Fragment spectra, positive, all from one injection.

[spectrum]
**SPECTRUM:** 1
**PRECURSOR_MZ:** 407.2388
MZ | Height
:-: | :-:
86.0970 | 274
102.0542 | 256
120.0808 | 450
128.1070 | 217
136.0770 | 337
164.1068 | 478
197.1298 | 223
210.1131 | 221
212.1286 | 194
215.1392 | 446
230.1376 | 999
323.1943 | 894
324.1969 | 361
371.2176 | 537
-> Ion C18H35N2O8+, likely [M+H]+ of C18H34N2O8; structure open. A better scan would help confirm this. tR 176 s.
Annotated peaks: 86.0970 = C5H12N+ | 102.0542 = C4H8NO2+ | 120.0808 = C8H10N+ | 128.1070 = C7H14NO+ | 164.1068 = C10H14NO+ | 210.1131 = C11H16NO3+ loss of C7H19NO5 | 212.1286 = C11H18NO3+ loss of C7H17NO5 | 215.1392 = C10H19N2O3+ loss of C8H16O5 | 230.1376 = C11H20NO4+ loss of C7H15NO4 | 323.1943 = C17H27N2O4+ loss of CH8O4 | 371.2176 = C18H31N2O6+ loss of 2 H2O

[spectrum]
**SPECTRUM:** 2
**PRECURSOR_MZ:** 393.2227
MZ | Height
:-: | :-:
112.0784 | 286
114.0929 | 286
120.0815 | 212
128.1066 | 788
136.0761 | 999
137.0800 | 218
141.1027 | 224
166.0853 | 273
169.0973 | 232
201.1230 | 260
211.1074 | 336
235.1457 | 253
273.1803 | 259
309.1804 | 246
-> Ion C17H33N2O8+, likely [M+H]+ of C17H32N2O8; structure open. Class: Carboxylic acids and derivatives. A better scan would help confirm this. tR 172 s.
Annotated peaks: 120.0815 = C8H10N+ | 128.1066 = C7H14NO+ | 136.0761 = C8H10NO+ | 141.1027 = C7H13N2O+ | 166.0853 = C9H12NO2+ | 169.0973 = C8H13N2O2+ | 201.1230 = C9H17N2O3+ loss of C8H16O5 | 211.1074 = C10H15N2O3+ loss of C7H18O5 | 273.1803 = C13H25N2O4+ loss of C4H8O4 | 309.1804 = C16H25N2O4+ loss of CH8O4

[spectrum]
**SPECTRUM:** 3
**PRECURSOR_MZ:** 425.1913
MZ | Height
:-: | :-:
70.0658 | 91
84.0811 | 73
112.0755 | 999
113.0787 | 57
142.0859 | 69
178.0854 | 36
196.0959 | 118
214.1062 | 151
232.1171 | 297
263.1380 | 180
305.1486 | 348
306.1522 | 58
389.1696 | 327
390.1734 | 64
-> Ion C20H29N2O8+, likely [M+H]+ of C20H28N2O8; structure open. Class: Carboxylic acids and derivatives. tR 177 s.
Structure candidates for C20H28N2O8 [M+H]+, most likely first: O=C(O)C(Cc1ccccc1)NC(=O)C1CCCN1CC1(O)OC(CO)C(O)C1O (in silico) (9%) | O=C(O)C(Cc1ccccc1)NC(=O)C1CCCN1CC(=O)C(O)C(O)C(O)CO (in silico) (6%) | not listed (85%)
Annotated peaks: 70.0658 = C4H8N+ | 84.0811 = C5H10N+ | 112.0755 = C6H10NO+ | 142.0859 = C7H12NO2+ | 196.0959 = C10H14NO3+ | 214.1062 = C10H16NO4+ | 232.1171 = C10H18NO5+ loss of C10H11NO3 | 263.1380 = C14H19N2O3+ loss of C6H10O5 | 305.1486 = C16H21N2O4+ loss of C4H8O4 | 389.1696 = C20H25N2O6+ loss of 2 H2O

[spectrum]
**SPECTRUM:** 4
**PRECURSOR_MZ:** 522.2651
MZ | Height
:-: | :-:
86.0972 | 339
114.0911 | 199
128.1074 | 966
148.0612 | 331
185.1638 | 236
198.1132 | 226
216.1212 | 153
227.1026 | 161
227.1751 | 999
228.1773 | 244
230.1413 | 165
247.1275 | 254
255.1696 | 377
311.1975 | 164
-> Ion C22H40N3O11+, likely [M+H]+ of C22H39N3O11; structure open. tR 162 s.
Annotated peaks: 86.0972 = C5H12N+ | 114.0911 = C6H12NO+ | 128.1074 = C7H14NO+ | 148.0612 = C5H10NO4+ | 185.1638 = C10H21N2O+ | 198.1132 = C10H16NO3+ | 216.1212 = C10H18NO4+ | 227.1026 = C10H15N2O4+ | 227.1751 = C12H23N2O2+ | 247.1275 = C10H19N2O5+ | 255.1696 = C13H23N2O3+

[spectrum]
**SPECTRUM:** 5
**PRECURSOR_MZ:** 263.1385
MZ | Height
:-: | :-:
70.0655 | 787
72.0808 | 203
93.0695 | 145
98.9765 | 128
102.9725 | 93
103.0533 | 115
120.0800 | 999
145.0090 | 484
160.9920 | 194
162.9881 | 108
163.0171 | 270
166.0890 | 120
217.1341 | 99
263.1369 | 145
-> Ion C14H19N2O3+, likely [M+H]+ of C14H18N2O3; structure open. tR 161 s.
Annotated peaks: 70.0655 = C4H8N+ loss of C10H11NO3 | 72.0808 = C4H10N+ loss of C10H9NO3 | 93.0695 = C7H9+ loss of C7H10N2O3 | 103.0533 = C8H7+ loss of C6H12N2O3 | 120.0800 = C8H10N+ loss of C6H9NO3 | 217.1341 = C13H17N2O+ loss of CH2O2 | 263.1369 = C14H19N2O3+ (precursor)

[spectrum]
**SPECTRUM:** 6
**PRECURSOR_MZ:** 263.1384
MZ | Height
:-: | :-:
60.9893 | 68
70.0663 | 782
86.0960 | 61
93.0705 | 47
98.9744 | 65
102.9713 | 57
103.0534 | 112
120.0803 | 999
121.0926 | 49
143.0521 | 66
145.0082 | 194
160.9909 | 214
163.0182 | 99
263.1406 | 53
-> Tentatively Prolylyphenylalanine, O=C(O)C(Cc1ccccc1)NC(=O)C1CCCN1 or a related isomer (C14H18N2O3, [M+H]+). Class: Carboxylic acids and derivatives. tR 164 s.
Structure candidates for C14H18N2O3 [M+H]+, most likely first: Prolylyphenylalanine, O=C(O)C(Cc1ccccc1)NC(=O)C1CCCN1 (63%) | not listed (37%)
Annotated peaks: 70.0663 = C4H8N+ loss of C10H11NO3 | 86.0960 = C5H12N+ loss of C9H7NO3 | 93.0705 = C7H9+ loss of C7H10N2O3 | 103.0534 = C8H7+ loss of C6H12N2O3 | 120.0803 = C8H10N+ loss of C6H9NO3 | 263.1406 = C14H19N2O3+ (precursor)

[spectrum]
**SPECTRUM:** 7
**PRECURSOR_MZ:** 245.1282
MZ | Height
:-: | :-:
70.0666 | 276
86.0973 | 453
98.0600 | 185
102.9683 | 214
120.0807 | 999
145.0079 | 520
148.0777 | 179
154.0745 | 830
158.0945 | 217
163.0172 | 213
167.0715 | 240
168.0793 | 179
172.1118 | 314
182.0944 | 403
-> Tentatively cyclo(L-Phe-D-Pro), O=C1NC(Cc2ccccc2)C(=O)N2CCCC12 or a related isomer (C14H16N2O2, [M+H]+). tR 160 s.
Structure candidates for C14H16N2O2 [M+H]+, most likely first: cyclo(L-Phe-D-Pro), O=C1NC(Cc2ccccc2)C(=O)N2CCCC12 (56%) | not listed (44%)
Annotated peaks: 86.0973 = C5H12N+ loss of C9H5NO2 | 98.0600 = C5H8NO+ loss of C9H9NO | 120.0807 = C8H10N+ loss of C6H7NO2 | 168.0793 = C12H10N+ loss of C2H7NO2 | 172.1118 = C12H14N+ loss of C2H3NO2

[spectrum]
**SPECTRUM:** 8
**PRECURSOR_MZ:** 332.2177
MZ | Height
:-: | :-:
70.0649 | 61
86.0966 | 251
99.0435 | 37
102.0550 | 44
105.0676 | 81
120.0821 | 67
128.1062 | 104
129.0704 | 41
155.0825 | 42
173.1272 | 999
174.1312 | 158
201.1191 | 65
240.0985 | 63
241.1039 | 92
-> Ion C15H30N3O5+, likely [M+H]+ of C15H29N3O5; structure open. tR 155 s.
Structure candidates for C15H29N3O5 [M+H]+, most likely first: Ser-Ile-Ile, CCC(C)C(NC(=O)C(NC(=O)C(N)CO)C(C)CC)C(=O)O (20%) | Ser-Leu-Leu, CC(C)CC(NC(=O)C(CC(C)C)NC(=O)C(N)CO)C(=O)O (17%) | Ser-Ile-Leu, CCC(C)C(NC(=O)C(N)CO)C(=O)NC(CC(C)C)C(=O)O (12%) | Thr-Val-Ile, CCC(C)C(NC(=O)C(NC(=O)C(N)C(C)O)C(C)C)C(=O)O (9%) | Ser-Leu-Ile, CCC(C)C(NC(=O)C(CC(C)C)NC(=O)C(N)CO)C(=O)O (5%) | not listed (37%)
Annotated peaks: 70.0649 = C4H8N+ | 86.0966 = C5H12N+ | 102.0550 = C4H8NO2+ | 128.1062 = C7H14NO+ | 129.0704 = C10H9+ | 173.1272 = C8H17N2O2+ loss of C7H13NO3

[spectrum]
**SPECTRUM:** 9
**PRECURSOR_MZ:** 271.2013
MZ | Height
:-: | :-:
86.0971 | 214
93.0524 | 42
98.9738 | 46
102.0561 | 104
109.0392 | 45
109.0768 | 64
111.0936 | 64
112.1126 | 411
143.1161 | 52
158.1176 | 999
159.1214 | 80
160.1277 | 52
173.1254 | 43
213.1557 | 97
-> Low-mass fragments fit 112.1126 C7H14N+, 109.0768 C6H9N2+, 86.0971 C5H12N+. Ranked ion formulas (unconfirmed): C14H27N2O3+, score 0.49. tR 181 s.

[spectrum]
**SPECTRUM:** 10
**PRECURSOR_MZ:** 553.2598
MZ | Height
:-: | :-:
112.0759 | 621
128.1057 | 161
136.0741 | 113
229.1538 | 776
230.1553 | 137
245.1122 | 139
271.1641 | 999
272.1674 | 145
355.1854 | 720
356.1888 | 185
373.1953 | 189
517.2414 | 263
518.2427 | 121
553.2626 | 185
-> Losses from the precursor: 2 H2O to 517.2414, C6H12O6 to 373.1953, C12H20O10 to 229.1538. Ranked ion formulas (unconfirmed): C23H41N2O13+, score 0.36. tR 157 s.

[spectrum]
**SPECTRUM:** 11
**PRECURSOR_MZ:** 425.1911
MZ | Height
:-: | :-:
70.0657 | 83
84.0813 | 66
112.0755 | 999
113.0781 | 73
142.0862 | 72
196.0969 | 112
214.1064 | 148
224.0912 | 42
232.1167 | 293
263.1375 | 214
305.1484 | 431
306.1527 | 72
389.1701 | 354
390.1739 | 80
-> Ion C20H29N2O8+, likely [M+H]+ of C20H28N2O8; structure open. tR 170 s.
Structure candidates for C20H28N2O8 [M+H]+, most likely first: O=C(O)C(Cc1ccccc1)NC(=O)C1CCCN1CC1(O)OC(CO)C(O)C1O (in silico) (9%) | O=C(O)C(Cc1ccccc1)NC(=O)C1CCCN1CC(=O)C(O)C(O)C(O)CO (in silico) (6%) | not listed (85%)
Annotated peaks: 70.0657 = C4H8N+ | 84.0813 = C5H10N+ | 112.0755 = C6H10NO+ | 142.0862 = C7H12NO2+ | 196.0969 = C10H14NO3+ | 214.1064 = C10H16NO4+ | 224.0912 = C11H14NO4+ | 232.1167 = C10H18NO5+ loss of C10H11NO3 | 263.1375 = C14H19N2O3+ loss of C6H10O5 | 305.1484 = C16H21N2O4+ loss of C4H8O4 | 389.1701 = C20H25N2O6+ loss of 2 H2O

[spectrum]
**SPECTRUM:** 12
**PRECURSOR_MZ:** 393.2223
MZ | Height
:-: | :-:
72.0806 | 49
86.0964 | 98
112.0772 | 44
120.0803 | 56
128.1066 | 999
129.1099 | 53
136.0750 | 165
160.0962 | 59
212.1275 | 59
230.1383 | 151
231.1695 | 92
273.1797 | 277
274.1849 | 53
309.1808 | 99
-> Ion C17H33N2O8+, likely [M+H]+ of C17H32N2O8; structure open. Class: Carboxylic acids and derivatives. tR 171 s.
Annotated peaks: 72.0806 = C4H10N+ | 86.0964 = C5H12N+ | 120.0803 = C8H10N+ | 128.1066 = C7H14NO+ | 136.0750 = C8H10NO+ | 160.0962 = C7H14NO3+ | 212.1275 = C11H18NO3+ loss of C6H15NO5 | 230.1383 = C11H20NO4+ loss of C6H13NO4 | 231.1695 = C11H23N2O3+ loss of C6H10O5 | 273.1797 = C13H25N2O4+ loss of C4H8O4 | 309.1808 = C16H25N2O4+ loss of CH8O4

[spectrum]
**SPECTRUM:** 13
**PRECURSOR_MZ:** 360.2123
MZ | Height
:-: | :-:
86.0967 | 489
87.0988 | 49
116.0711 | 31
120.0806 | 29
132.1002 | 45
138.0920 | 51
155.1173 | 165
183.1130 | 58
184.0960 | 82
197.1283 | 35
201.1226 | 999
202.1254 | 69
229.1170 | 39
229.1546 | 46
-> Tentatively Asp-Leu-Ile, CCC(C)C(NC(=O)C(CC(C)C)NC(=O)C(N)CC(=O)O)C(=O)O or a related isomer (C16H29N3O6, [M+H]+). tR 177 s.
Annotated peaks: 86.0967 = C5H12N+ | 138.0920 = C8H12NO+ | 155.1173 = C8H15N2O+ | 183.1130 = C9H15N2O2+ loss of C7H15NO4 | 184.0960 = C9H14NO3+ loss of C7H16N2O3 | 201.1226 = C9H17N2O3+ loss of C7H13NO3 | 229.1546 = C11H21N2O3+ loss of C5H9NO3

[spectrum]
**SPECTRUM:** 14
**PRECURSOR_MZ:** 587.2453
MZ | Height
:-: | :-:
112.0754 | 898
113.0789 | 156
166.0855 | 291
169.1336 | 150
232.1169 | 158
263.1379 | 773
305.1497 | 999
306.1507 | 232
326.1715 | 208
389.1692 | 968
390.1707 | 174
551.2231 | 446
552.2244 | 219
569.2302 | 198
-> Ion C26H39N2O13+, likely [M+H]+ of C26H38N2O13; structure open. tR 176 s.
Annotated peaks: 112.0754 = C6H10NO+ | 166.0855 = C9H12NO2+ | 169.1336 = C9H17N2O+ | 232.1169 = C10H18NO5+ | 263.1379 = C14H19N2O3+ | 305.1497 = C16H21N2O4+ | 389.1692 = C20H25N2O6+ loss of C6H14O7 | 551.2231 = C26H35N2O11+ loss of 2 H2O | 569.2302 = C26H37N2O12+ loss of H2O

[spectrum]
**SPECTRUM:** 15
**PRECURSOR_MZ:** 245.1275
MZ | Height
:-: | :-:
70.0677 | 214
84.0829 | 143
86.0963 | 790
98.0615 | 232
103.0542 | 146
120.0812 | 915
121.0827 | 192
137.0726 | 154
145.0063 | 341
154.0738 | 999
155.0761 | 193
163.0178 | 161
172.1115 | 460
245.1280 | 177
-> Tentatively cyclo(L-Phe-D-Pro), O=C1NC(Cc2ccccc2)C(=O)N2CCCC12 or a related isomer (C14H16N2O2, [M+H]+). Class: Carboxylic acids and derivatives. tR 163 s.
Structure candidates for C14H16N2O2 [M+H]+, most likely first: cyclo(L-Phe-D-Pro), O=C1NC(Cc2ccccc2)C(=O)N2CCCC12 (56%) | not listed (44%)
Annotated peaks: 86.0963 = C5H12N+ loss of C9H5NO2 | 103.0542 = C8H7+ loss of C6H10N2O2 | 120.0812 = C8H10N+ loss of C6H7NO2 | 172.1115 = C12H14N+ loss of C2H3NO2 | 245.1280 = C14H17N2O2+ (precursor)

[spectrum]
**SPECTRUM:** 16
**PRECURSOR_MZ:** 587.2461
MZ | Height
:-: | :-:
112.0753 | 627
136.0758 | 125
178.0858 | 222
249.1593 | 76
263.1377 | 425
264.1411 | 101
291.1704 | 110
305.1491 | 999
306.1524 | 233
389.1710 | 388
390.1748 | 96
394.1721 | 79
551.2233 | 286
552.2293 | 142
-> Ion formula probably C26H39N2O13+. tR 165 s.
Structure candidates for C26H38N2O13 [M+H]+, most likely first: O=C(O)C(Cc1ccccc1)NC(=O)C1CCCN1CC1(O)OC(CO)C(OC2OC(CO)C(O)C(O)C2O)C1O (in silico) (10%) | not listed (90%)
Annotated peaks: 112.0753 = C6H10NO+ | 136.0758 = C8H10NO+ | 178.0858 = C10H12NO2+ | 249.1593 = C14H21N2O2+ | 263.1377 = C14H19N2O3+ | 291.1704 = C16H23N2O3+ | 305.1491 = C16H21N2O4+ | 551.2233 = C26H35N2O11+ loss of 2 H2O

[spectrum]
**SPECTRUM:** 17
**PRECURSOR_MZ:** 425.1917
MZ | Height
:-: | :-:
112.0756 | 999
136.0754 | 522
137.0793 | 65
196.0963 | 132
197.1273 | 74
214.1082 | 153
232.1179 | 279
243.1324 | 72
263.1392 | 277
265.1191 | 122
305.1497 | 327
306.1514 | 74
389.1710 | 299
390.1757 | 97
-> Ion C20H29N2O8+, likely [M+H]+ of C20H28N2O8; structure open. tR 158 s.
Structure candidates for C20H28N2O8 [M+H]+, most likely first: O=C(O)C(Cc1ccccc1)NC(=O)C1CCCN1CC1(O)OC(CO)C(O)C1O (in silico) (9%) | O=C(O)C(Cc1ccccc1)NC(=O)C1CCCN1CC(=O)C(O)C(O)C(O)CO (in silico) (6%) | not listed (85%)
Annotated peaks: 112.0756 = C6H10NO+ | 136.0754 = C8H10NO+ | 196.0963 = C10H14NO3+ | 197.1273 = C10H17N2O2+ | 214.1082 = C10H16NO4+ | 232.1179 = C10H18NO5+ loss of C10H11NO3 | 243.1324 = C11H19N2O4+ loss of C9H10O4 | 263.1392 = C14H19N2O3+ loss of C6H10O5 | 265.1191 = C13H17N2O4+ loss of C7H12O4 | 305.1497 = C16H21N2O4+ loss of C4H8O4 | 389.1710 = C20H25N2O6+ loss of 2 H2O

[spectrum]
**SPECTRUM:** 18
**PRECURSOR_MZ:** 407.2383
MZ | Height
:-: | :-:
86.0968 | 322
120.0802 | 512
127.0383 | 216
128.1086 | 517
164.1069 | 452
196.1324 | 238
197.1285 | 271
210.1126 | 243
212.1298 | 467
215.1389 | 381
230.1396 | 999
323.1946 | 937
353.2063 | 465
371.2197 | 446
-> Ion formula probably C18H35N2O8+. tR 174 s.
Annotated peaks: 86.0968 = C5H12N+ | 120.0802 = C8H10N+ | 127.0383 = C6H7O3+ | 164.1069 = C10H14NO+ | 196.1324 = C11H18NO2+ | 197.1285 = C10H17N2O2+ | 210.1126 = C11H16NO3+ loss of C7H19NO5 | 215.1389 = C10H19N2O3+ loss of C8H16O5 | 230.1396 = C11H20NO4+ loss of C7H15NO4 | 323.1946 = C17H27N2O4+ loss of CH8O4 | 353.2063 = C18H29N2O5+ loss of 3 H2O | 371.2197 = C18H31N2O6+ loss of 2 H2O

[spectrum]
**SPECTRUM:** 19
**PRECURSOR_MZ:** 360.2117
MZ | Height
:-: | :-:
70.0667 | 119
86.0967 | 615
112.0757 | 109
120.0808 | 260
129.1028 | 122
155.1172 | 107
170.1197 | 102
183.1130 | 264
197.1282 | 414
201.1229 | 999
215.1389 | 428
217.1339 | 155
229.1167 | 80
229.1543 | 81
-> Ion formula probably C16H30N3O6+. tR 166 s.
Structure candidates for C16H29N3O6 [M+H]+, most likely first: Leu-Glu-Val, CC(C)CC(N)C(=O)NC(CCC(=O)O)C(=O)NC(C(=O)O)C(C)C (7%) | Asp-Ile-Leu, CCC(C)C(NC(=O)C(N)CC(=O)O)C(=O)NC(CC(C)C)C(=O)O (6%) | Ile-Glu-Val, CCC(C)C(N)C(=O)NC(CCC(=O)O)C(=O)NC(C(=O)O)C(C)C (6%) | Ile-Asp-Ile, CCC(C)C(N)C(=O)NC(CC(=O)O)C(=O)NC(C(=O)O)C(C)CC (5%) | Leu-Asp-Ile, CCC(C)C(NC(=O)C(CC(=O)O)NC(=O)C(N)CC(C)C)C(=O)O (5%) | not listed (71%)
Annotated peaks: 86.0967 = C5H12N+ | 112.0757 = C6H10NO+ | 120.0808 = C8H10N+ | 129.1028 = C6H13N2O+ | 155.1172 = C8H15N2O+ | 183.1130 = C9H15N2O2+ loss of C7H15NO4 | 197.1282 = C10H17N2O2+ loss of C6H13NO4 | 201.1229 = C9H17N2O3+ loss of C7H13NO3 | 215.1389 = C10H19N2O3+ loss of C6H11NO3 | 217.1339 = C13H17N2O+ loss of C3H13NO5 | 229.1167 = C10H17N2O4+ loss of C6H13NO2 | 229.1543 = C11H21N2O3+ loss of C5H9NO3

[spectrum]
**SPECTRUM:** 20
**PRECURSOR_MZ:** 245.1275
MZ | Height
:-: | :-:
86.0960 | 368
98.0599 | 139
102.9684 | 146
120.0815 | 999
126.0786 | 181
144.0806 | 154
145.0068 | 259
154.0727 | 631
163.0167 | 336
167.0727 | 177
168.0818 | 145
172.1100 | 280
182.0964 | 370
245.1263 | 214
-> Ion C14H17N2O2+, likely [M+H]+ of C14H16N2O2; structure open. tR 161 s.
Structure candidates for C14H16N2O2 [M+H]+, most likely first: cyclo(L-Phe-D-Pro), O=C1NC(Cc2ccccc2)C(=O)N2CCCC12 (26%) | not listed (74%)
Annotated peaks: 86.0960 = C5H12N+ loss of C9H5NO2 | 98.0599 = C5H8NO+ loss of C9H9NO | 120.0815 = C8H10N+ loss of C6H7NO2 | 144.0806 = C10H10N+ loss of C4H7NO2 | 168.0818 = C12H10N+ loss of C2H7NO2 | 182.0964 = C13H12N+ loss of CH5NO2 | 245.1263 = C14H17N2O2+ (precursor)

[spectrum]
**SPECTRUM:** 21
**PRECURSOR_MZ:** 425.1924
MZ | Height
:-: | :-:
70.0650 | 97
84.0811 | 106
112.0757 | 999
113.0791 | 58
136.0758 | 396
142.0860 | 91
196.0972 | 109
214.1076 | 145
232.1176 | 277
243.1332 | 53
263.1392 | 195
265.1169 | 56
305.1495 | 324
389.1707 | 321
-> Ion C20H29N2O8+, likely [M+H]+ of C20H28N2O8; structure open. tR 159 s.
Structure candidates for C20H28N2O8 [M+H]+, most likely first: O=C(O)C(Cc1ccccc1)NC(=O)C1CCCN1CC1(O)OC(CO)C(O)C1O (in silico) (9%) | O=C(O)C(Cc1ccccc1)NC(=O)C1CCCN1CC(=O)C(O)C(O)C(O)CO (in silico) (6%) | not listed (85%)
Annotated peaks: 70.0650 = C4H8N+ | 84.0811 = C5H10N+ | 112.0757 = C6H10NO+ | 136.0758 = C8H10NO+ | 142.0860 = C7H12NO2+ | 196.0972 = C10H14NO3+ | 214.1076 = C10H16NO4+ | 232.1176 = C10H18NO5+ loss of C10H11NO3 | 243.1332 = C11H19N2O4+ loss of C9H10O4 | 263.1392 = C14H19N2O3+ loss of C6H10O5 | 265.1169 = C13H17N2O4+ loss of C7H12O4 | 305.1495 = C16H21N2O4+ loss of C4H8O4 | 389.1707 = C20H25N2O6+ loss of 2 H2O

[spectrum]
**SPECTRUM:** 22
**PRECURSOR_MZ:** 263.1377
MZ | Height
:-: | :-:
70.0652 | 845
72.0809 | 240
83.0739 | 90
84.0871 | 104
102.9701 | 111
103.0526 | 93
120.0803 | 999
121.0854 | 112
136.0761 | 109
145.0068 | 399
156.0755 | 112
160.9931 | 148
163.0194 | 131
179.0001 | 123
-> Ion formula probably C14H19N2O3+. tR 162 s.
Annotated peaks: 70.0652 = C4H8N+ loss of C10H11NO3 | 72.0809 = C4H10N+ loss of C10H9NO3 | 120.0803 = C8H10N+ loss of C6H9NO3 | 136.0761 = C8H10NO+ loss of C6H9NO2

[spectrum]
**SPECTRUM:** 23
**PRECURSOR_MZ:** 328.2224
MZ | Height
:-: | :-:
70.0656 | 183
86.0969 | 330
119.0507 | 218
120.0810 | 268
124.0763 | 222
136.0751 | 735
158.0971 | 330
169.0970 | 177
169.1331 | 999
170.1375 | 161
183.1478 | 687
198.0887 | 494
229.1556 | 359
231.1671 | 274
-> Ion formula probably C16H30N3O4+. tR 165 s.
Structure candidates for C16H29N3O4 [M+H]+, most likely first: CCC(C)C(NC(=O)C1CCCN1C(=O)C(N)C(C)C)C(=O)O (14%) | Diprotin B, CC(C)CC(NC(=O)C1CCCN1C(=O)C(N)C(C)C)C(=O)O (12%) | not listed (74%)
Annotated peaks: 70.0656 = C4H8N+ | 86.0969 = C5H12N+ | 120.0810 = C8H10N+ | 124.0763 = C7H10NO+ | 136.0751 = C8H10NO+ loss of C8H20N2O3 | 158.0971 = C11H12N+ loss of C5H18N2O4 | 169.0970 = C8H13N2O2+ loss of C8H17NO2 | 169.1331 = C9H17N2O+ loss of C7H13NO3 | 183.1478 = C10H19N2O+ loss of C6H11NO3 | 229.1556 = C11H21N2O3+ loss of C5H9NO

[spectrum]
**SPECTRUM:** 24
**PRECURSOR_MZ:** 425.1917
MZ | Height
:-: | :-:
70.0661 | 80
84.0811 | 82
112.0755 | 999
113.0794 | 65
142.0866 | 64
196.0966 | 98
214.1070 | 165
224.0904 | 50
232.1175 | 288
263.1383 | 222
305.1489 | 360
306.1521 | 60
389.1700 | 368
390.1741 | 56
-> Ion C20H29N2O8+, likely [M+H]+ of C20H28N2O8; structure open. Class: Carboxylic acids and derivatives. tR 172 s.
Structure candidates for C20H28N2O8 [M+H]+, most likely first: O=C(O)C(Cc1ccccc1)NC(=O)C1CCCN1CC1(O)OC(CO)C(O)C1O (in silico) (9%) | O=C(O)C(Cc1ccccc1)NC(=O)C1CCCN1CC(=O)C(O)C(O)C(O)CO (in silico) (6%) | not listed (85%)
Annotated peaks: 70.0661 = C4H8N+ | 84.0811 = C5H10N+ | 112.0755 = C6H10NO+ | 142.0866 = C7H12NO2+ | 196.0966 = C10H14NO3+ | 214.1070 = C10H16NO4+ | 224.0904 = C11H14NO4+ | 232.1175 = C10H18NO5+ loss of C10H11NO3 | 263.1383 = C14H19N2O3+ loss of C6H10O5 | 305.1489 = C16H21N2O4+ loss of C4H8O4 | 389.1700 = C20H25N2O6+ loss of 2 H2O

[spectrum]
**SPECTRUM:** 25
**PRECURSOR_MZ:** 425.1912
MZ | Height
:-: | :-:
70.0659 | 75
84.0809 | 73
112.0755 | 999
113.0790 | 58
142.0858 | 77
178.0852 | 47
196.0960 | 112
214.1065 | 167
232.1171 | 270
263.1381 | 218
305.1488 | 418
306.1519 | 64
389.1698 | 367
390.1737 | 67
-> Ion C20H29N2O8+, likely [M+H]+ of C20H28N2O8; structure open. Class: Carboxylic acids and derivatives. tR 175 s.
Structure candidates for C20H28N2O8 [M+H]+, most likely first: O=C(O)C(Cc1ccccc1)NC(=O)C1CCCN1CC1(O)OC(CO)C(O)C1O (in silico) (9%) | O=C(O)C(Cc1ccccc1)NC(=O)C1CCCN1CC(=O)C(O)C(O)C(O)CO (in silico) (6%) | not listed (85%)
Annotated peaks: 70.0659 = C4H8N+ | 84.0809 = C5H10N+ | 112.0755 = C6H10NO+ | 142.0858 = C7H12NO2+ | 178.0852 = C10H12NO2+ | 196.0960 = C10H14NO3+ | 214.1065 = C10H16NO4+ | 232.1171 = C10H18NO5+ loss of C10H11NO3 | 263.1381 = C14H19N2O3+ loss of C6H10O5 | 305.1488 = C16H21N2O4+ loss of C4H8O4 | 389.1698 = C20H25N2O6+ loss of 2 H2O

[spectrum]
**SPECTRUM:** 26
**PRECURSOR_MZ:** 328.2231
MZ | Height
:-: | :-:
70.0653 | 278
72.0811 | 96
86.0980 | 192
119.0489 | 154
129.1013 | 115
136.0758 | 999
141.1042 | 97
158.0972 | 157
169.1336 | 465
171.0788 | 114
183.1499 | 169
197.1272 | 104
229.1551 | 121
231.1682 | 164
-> Low-mass fragments fit 72.0811 C4H10N+, 70.0653 C4H8N+. Ranked ion formulas (unconfirmed): C16H30N3O4+, score 0.25. tR 166 s.

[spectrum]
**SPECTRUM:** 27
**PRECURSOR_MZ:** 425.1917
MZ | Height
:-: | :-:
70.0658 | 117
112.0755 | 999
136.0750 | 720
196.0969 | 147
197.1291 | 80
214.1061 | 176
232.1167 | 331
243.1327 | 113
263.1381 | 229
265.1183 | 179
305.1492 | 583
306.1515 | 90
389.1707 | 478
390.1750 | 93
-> Ion C20H29N2O8+, likely [M+H]+ of C20H28N2O8; structure open. tR 156 s.
Structure candidates for C20H28N2O8 [M+H]+, most likely first: O=C(O)C(Cc1ccccc1)NC(=O)C1CCCN1CC1(O)OC(CO)C(O)C1O (in silico) (9%) | O=C(O)C(Cc1ccccc1)NC(=O)C1CCCN1CC(=O)C(O)C(O)C(O)CO (in silico) (6%) | not listed (85%)
Annotated peaks: 70.0658 = C4H8N+ | 112.0755 = C6H10NO+ | 136.0750 = C8H10NO+ | 196.0969 = C10H14NO3+ | 197.1291 = C10H17N2O2+ | 214.1061 = C10H16NO4+ | 232.1167 = C10H18NO5+ loss of C10H11NO3 | 243.1327 = C11H19N2O4+ loss of C9H10O4 | 263.1381 = C14H19N2O3+ loss of C6H10O5 | 265.1183 = C13H17N2O4+ loss of C7H12O4 | 305.1492 = C16H21N2O4+ loss of C4H8O4 | 389.1707 = C20H25N2O6+ loss of 2 H2O

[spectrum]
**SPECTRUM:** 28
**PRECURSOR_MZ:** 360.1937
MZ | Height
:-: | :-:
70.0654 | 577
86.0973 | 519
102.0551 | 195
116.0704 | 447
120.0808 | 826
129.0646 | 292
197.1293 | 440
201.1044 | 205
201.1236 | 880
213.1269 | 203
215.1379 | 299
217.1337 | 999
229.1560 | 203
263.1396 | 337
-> Ion C19H26N3O4+, likely [M+H]+ of C19H25N3O4; structure open. A better scan would help confirm this. tR 160 s.
Structure candidates for C19H25N3O4 [M+H]+, most likely first: Phe-Pro-Pro, NC(Cc1ccccc1)C(=O)N1CCCC1C(=O)N1CCCC1C(=O)O (28%) | Pro-Phe-Pro, O=C(NC(Cc1ccccc1)C(=O)N1CCCC1C(=O)O)C1CCCN1 (13%) | not listed (59%)
Annotated peaks: 70.0654 = C4H8N+ | 86.0973 = C5H12N+ | 102.0551 = C4H8NO2+ | 116.0704 = C5H10NO2+ | 120.0808 = C8H10N+ | 129.0646 = C5H9N2O2+ | 197.1293 = C10H17N2O2+ loss of C9H9NO2 | 201.1236 = C9H17N2O3+ loss of C10H9NO | 213.1269 = C15H17O+ loss of C4H9N3O3 | 215.1379 = C10H19N2O3+ loss of C9H7NO | 217.1337 = C13H17N2O+ loss of C6H9NO3 | 263.1396 = C14H19N2O3+ loss of C5H7NO

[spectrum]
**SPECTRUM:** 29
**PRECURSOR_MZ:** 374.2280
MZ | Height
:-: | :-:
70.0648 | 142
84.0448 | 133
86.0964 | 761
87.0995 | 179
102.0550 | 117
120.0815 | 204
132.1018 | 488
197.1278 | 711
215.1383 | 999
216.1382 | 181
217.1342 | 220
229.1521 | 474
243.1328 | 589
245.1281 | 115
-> Ion C17H32N3O6+, likely [M+H]+ of C17H31N3O6; structure open. tR 169 s.
Structure candidates for C17H31N3O6 [M+H]+, most likely first: Ile-Glu-Ile, CCC(C)C(N)C(=O)NC(CCC(=O)O)C(=O)NC(C(=O)O)C(C)CC (14%) | Ile-Glu-Leu, CCC(C)C(N)C(=O)NC(CCC(=O)O)C(=O)NC(CC(C)C)C(=O)O (11%) | Leu-Glu-Ile, CCC(C)C(NC(=O)C(CCC(=O)O)NC(=O)C(N)CC(C)C)C(=O)O (9%) | Leu-Glu-Leu, CC(C)CC(N)C(=O)NC(CCC(=O)O)C(=O)NC(CC(C)C)C(=O)O (9%) | Glu-Ile-Leu, CCC(C)C(NC(=O)C(N)CCC(=O)O)C(=O)NC(CC(C)C)C(=O)O (7%) | not listed (50%)
Annotated peaks: 70.0648 = C4H8N+ | 84.0448 = C4H6NO+ | 86.0964 = C5H12N+ | 102.0550 = C4H8NO2+ | 120.0815 = C8H10N+ | 132.1018 = C6H14NO2+ | 197.1278 = C10H17N2O2+ loss of C7H15NO4 | 215.1383 = C10H19N2O3+ loss of C7H13NO3 | 216.1382 = C14H18NO+ loss of C3H14N2O5 | 243.1328 = C11H19N2O4+ loss of C6H13NO2 | 245.1281 = C14H17N2O2+ loss of C3H15NO4

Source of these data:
Instrument: impact
Setting: static 24-well plate, 37 C
Run type: medium control
Medium: Cordwell artificial sputum medium
Time: 72 h
Dataset: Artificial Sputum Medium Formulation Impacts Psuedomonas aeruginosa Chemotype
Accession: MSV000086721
